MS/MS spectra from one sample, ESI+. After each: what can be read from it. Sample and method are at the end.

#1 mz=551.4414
{"peaks": [[467.3805,1000,"C27H51N2O4+ (C5H8O lost)"],[225.1216,765,"C11H17N2O3+"],[337.2471,713,"C19H33N2O3+"],[264.2685,642,"C18H34N+"],[355.2615,642,"C19H35N2O4+ (C13H24O lost)"],[309.2549,596,"C18H33N2O2+"],[243.1327,542,"C11H19N2O4+"],[151.1210,539],[439.3174,444,"C24H43N2O5+ (C8H16 lost)"],[338.2483,350]]}
Annotation: Best ion formula, uncertain: C32H59N2O5+. This scan alone may not settle the call. Estimated probability 0.74. RT = 595 s

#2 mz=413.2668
{"peaks": [[413.2680,1000,"C24H38NaO4+ (precursor)"],[301.1413,784,"C16H22NaO4+ (C8H16 lost)"],[189.0175,367],[171.0042,178],[190.0142,123],[302.1436,94],[121.0642,84,"C8H9O+"],[191.0222,80],[212.1052,77],[188.8825,67]]}
Annotation: Tentatively Dioctyl Phthalate, CCCCCCCCOC(=O)c1ccccc1C(=O)OCCCCCCCC or a related isomer (C24H38O4, [M+Na]+). Likely class: Benzene and substituted derivatives. Estimated probability 0.55. RT = 585 s.
Candidates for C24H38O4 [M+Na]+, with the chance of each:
0.34 Dioctyl Phthalate, CCCCCCCCOC(=O)c1ccccc1C(=O)OCCCCCCCC
0.24 Diisooctyl phthalate, CC(C)CCCCCOC(=O)c1ccccc1C(=O)OCCCCCC(C)C
0.42 none of these

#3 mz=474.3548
{"peaks": [[474.3550,1000,"C29H48NO4+ (precursor)"],[362.2296,374,"C21H32NO4+ (C8H16 lost)"],[250.1053,143],[171.0638,121,"C8H11O4+"],[153.0539,104,"C8H9O3+"],[125.0590,93,"C7H9O2+"],[363.2398,75],[135.0417,69],[305.1730,63,"C18H25O4+ (C11H23N lost)"],[471.3254,63]]}
Annotation: Best ion formula, uncertain: C29H48NO4+. This scan alone may not settle the call. Estimated probability 0.74. RT = 584 s

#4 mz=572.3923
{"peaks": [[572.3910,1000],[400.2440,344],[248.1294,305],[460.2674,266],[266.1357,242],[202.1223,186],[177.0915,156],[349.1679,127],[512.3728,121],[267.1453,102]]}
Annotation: Mass differences fit C2H4O2 to 512.3728. Formula: undetermined. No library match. RT = 591 s

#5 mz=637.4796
{"peaks": [[423.2849,1000,"C23H39N2O5+"],[381.2766,893,"C21H37N2O4+"],[477.3189,792,"C28H45O6+ (C8H20N2O lost)"],[363.2629,734,"C21H35N2O3+"],[353.2062,650,"C18H29N2O5+"],[317.1855,627,"C18H25N2O3+"],[311.1613,534,"C15H23N2O5+"],[335.1946,441,"C18H27N2O4+"],[637.4796,430,"C36H65N2O7+ (precursor)"],[223.1453,405,"C12H19N2O2+"]]}
Annotation: Likely formula C36H64N2O7 ([M+H]+, ion C36H65N2O7+). This ion alone may not settle the call. Estimated probability 0.73. RT = 584 s

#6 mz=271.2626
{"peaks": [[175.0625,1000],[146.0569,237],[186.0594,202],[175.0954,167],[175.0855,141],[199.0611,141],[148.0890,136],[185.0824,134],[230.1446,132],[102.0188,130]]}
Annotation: Formula: undetermined. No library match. RT = 601 s

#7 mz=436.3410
{"peaks": [[149.0240,1000,"C8H5O3+"],[150.0256,158],[241.2312,109],[214.9841,97],[223.1275,97],[148.9710,93],[204.9950,93],[262.2445,92],[140.0657,90],[336.9987,87]]}
Annotation: Best ion formula, uncertain: C26H46NO4+. Estimated probability 0.61. RT = 584 s

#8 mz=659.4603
{"peaks": [[659.4592,1000,"C36H64N2NaO7+ (precursor)"],[599.4385,262,"C34H60N2NaO5+ (C2H4O2 lost)"],[487.3051,146,"C27H44NaO6+ (C9H20N2O lost)"],[353.2072,144],[600.4427,141],[547.3362,131,"C28H48N2NaO7+ (C8H16 lost)"],[465.3294,128],[417.2762,114,"C24H37N2O4+"],[577.4560,111],[548.3336,99]]}
Annotation: Likely formula C36H64N2O7 ([M+Na]+, ion C36H64N2NaO7+). Likely class: Carboxylic acids and derivatives. This scan alone may not settle the call. Estimated probability 0.82. RT = 585 s

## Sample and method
Study organism: Homo sapiens
Mass spectrometer: maXis
Preparation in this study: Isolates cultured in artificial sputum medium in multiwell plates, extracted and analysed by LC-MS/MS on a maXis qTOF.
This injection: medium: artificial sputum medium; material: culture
Data set: CF Strains ASM Media
Accession: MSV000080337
